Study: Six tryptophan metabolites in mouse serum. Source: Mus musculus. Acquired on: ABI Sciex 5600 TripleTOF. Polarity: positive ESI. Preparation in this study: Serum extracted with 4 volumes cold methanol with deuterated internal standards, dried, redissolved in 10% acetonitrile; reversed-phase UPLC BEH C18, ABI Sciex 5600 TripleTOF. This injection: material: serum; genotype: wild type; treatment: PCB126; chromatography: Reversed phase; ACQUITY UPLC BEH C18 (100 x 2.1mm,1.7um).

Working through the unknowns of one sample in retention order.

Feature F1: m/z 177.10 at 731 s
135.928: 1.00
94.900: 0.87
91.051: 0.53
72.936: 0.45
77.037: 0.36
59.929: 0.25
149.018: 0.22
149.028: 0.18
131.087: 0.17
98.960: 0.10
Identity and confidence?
Reads as inorganic or metal-containing ion. This scan alone may not settle the call.

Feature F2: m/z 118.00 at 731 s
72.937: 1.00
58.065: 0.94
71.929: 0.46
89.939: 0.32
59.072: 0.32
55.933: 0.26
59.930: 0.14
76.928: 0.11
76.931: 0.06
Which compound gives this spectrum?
Reads as inorganic or metal-containing ion. The spectrum may be mixed.

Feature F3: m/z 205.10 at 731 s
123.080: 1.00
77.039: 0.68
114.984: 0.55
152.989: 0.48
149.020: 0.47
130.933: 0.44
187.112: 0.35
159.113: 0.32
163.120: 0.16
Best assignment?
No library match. Formula: undetermined.

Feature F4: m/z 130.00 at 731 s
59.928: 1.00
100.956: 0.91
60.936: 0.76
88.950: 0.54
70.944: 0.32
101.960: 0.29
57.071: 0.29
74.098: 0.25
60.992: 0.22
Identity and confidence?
Reads as inorganic or metal-containing ion.

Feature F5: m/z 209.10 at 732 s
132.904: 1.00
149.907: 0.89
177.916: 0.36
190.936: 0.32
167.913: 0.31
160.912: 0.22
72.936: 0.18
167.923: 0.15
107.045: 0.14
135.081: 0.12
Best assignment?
Reads as inorganic or metal-containing ion.

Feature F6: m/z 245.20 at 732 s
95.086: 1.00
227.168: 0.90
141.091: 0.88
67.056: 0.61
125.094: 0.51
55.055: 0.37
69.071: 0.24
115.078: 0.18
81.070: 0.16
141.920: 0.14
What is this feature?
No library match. Formula: undetermined.

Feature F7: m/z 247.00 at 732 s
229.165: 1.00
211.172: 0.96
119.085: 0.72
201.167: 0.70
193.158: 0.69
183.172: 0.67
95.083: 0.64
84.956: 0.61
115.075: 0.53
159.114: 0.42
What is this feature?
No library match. Formula: undetermined.

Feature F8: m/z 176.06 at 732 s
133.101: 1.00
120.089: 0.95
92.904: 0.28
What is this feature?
Reads as inorganic or metal-containing ion. This scan alone may not settle the call.

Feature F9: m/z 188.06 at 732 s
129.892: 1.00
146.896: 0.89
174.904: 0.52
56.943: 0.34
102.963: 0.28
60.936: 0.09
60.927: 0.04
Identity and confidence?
Reads as inorganic or metal-containing ion.

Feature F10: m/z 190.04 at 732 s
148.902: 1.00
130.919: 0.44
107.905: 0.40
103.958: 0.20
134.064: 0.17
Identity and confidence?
Reads as inorganic or metal-containing ion. This scan alone may not settle the call.

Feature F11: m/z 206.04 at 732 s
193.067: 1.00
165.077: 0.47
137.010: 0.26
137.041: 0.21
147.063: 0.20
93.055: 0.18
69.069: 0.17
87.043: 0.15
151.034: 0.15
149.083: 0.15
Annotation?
Reads as inorganic or metal-containing ion. This scan alone may not settle the call.

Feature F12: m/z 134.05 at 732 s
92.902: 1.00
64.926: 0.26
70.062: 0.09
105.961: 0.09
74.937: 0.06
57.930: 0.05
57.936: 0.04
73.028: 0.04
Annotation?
Reads as inorganic or metal-containing ion.

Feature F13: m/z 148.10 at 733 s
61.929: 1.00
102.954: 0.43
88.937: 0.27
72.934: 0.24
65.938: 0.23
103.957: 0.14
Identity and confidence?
Reads as inorganic or metal-containing ion. This scan alone may not settle the call.

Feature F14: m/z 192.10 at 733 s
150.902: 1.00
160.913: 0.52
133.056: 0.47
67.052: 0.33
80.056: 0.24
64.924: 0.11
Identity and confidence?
Reads as inorganic or metal-containing ion. This scan alone may not settle the call.

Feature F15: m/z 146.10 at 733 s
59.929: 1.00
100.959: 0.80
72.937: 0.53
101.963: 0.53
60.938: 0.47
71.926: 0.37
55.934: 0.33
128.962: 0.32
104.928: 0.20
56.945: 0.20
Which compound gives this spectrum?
Reads as inorganic or metal-containing ion.

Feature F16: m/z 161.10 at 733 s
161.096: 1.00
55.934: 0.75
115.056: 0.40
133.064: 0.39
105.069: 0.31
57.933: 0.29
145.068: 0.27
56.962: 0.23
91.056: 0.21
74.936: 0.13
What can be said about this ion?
Reads as inorganic or metal-containing ion. This scan alone may not settle the call.

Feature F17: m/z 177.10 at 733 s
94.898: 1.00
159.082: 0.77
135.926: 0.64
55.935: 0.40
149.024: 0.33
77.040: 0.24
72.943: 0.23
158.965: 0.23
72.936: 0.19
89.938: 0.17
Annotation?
Reads as inorganic or metal-containing ion. This scan alone may not settle the call.

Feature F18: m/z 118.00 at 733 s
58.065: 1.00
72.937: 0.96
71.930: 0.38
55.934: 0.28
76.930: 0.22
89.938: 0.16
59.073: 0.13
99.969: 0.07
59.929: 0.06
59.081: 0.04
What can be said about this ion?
Reads as inorganic or metal-containing ion.

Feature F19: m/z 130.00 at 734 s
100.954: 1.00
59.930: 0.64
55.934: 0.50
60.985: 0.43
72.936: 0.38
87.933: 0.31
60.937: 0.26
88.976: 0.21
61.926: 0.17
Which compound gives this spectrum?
Reads as inorganic or metal-containing ion.

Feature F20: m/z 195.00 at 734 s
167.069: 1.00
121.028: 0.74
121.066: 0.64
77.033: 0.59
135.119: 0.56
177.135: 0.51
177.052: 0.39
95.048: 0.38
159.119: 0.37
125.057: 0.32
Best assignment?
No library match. Formula: undetermined.

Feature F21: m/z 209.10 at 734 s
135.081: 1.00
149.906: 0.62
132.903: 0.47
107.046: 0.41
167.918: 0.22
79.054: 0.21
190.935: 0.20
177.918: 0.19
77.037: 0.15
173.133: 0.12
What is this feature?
Reads as inorganic or metal-containing ion. This scan alone may not settle the call.

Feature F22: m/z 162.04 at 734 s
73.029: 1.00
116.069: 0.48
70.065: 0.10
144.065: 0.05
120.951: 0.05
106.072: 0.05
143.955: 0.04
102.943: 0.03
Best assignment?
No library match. Formula: undetermined.

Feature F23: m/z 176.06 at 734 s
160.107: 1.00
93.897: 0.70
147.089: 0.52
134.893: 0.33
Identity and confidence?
Reads as inorganic or metal-containing ion. This scan alone may not settle the call.

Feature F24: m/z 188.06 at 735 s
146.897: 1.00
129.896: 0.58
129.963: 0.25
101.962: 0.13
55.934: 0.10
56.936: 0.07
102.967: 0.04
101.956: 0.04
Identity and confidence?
Reads as inorganic or metal-containing ion.

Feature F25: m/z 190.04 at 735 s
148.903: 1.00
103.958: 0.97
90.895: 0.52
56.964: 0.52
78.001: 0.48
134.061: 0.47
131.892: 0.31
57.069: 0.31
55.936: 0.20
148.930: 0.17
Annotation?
Reads as inorganic or metal-containing ion. This scan alone may not settle the call.

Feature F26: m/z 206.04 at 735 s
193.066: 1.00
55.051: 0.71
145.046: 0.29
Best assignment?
Reads as inorganic or metal-containing ion. This scan alone may not settle the call.

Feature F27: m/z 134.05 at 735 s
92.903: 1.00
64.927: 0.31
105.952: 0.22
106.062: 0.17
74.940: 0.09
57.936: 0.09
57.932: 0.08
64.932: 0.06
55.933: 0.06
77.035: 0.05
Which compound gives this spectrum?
Reads as inorganic or metal-containing ion.

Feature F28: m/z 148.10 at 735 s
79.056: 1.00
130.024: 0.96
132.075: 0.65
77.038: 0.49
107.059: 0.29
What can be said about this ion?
Reads as inorganic or metal-containing ion. This scan alone may not settle the call.

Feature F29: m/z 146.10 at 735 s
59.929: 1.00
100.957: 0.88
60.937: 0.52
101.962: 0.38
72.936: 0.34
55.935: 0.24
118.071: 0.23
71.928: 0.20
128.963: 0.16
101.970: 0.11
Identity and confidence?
Reads as inorganic or metal-containing ion.

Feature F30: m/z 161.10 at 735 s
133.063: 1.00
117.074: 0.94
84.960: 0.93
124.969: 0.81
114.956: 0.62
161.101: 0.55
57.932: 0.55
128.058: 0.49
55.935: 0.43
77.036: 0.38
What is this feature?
Reads as inorganic or metal-containing ion. This scan alone may not settle the call.

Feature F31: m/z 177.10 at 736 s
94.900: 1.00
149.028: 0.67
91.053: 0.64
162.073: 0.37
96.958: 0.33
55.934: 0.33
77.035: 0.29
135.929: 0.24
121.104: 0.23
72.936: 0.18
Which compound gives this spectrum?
Reads as inorganic or metal-containing ion. This scan alone may not settle the call.

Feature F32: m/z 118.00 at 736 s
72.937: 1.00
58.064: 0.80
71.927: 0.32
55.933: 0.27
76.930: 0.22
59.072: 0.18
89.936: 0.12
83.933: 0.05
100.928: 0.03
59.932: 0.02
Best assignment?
Reads as inorganic or metal-containing ion.

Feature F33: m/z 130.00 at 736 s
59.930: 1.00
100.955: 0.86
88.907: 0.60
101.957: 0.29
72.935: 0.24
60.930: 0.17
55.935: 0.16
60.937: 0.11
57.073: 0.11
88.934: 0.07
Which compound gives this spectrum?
Reads as inorganic or metal-containing ion.

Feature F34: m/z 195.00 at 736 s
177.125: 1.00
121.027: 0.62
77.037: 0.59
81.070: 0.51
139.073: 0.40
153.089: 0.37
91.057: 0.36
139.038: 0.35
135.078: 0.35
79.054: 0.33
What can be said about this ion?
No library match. Formula: undetermined.
